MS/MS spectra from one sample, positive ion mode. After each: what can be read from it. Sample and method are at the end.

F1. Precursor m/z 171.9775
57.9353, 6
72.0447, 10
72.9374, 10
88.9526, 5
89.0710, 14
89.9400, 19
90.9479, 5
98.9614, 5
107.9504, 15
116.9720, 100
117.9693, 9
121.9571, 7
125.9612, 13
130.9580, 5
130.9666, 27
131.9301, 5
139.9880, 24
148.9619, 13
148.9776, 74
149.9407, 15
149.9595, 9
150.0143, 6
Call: Likely inorganic or metal-containing ion. Retention time: 714 s.

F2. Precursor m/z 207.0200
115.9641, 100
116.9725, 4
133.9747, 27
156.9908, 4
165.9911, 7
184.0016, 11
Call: Likely inorganic or metal-containing ion. A better scan would help confirm this. Retention time: 714 s.

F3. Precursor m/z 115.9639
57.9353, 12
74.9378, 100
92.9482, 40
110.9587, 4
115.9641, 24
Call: Likely inorganic or metal-containing ion. Retention time: 714 s.

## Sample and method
Sample origin: Rattus norvegicus
Instrument: Q Exactive
Preparation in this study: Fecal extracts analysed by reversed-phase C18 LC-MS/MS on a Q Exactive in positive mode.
This injection: material: feces; setting: chronic disruption of rhythms; treatment: prebiotic diet
Data set: ONR Primary - Rat - fecal
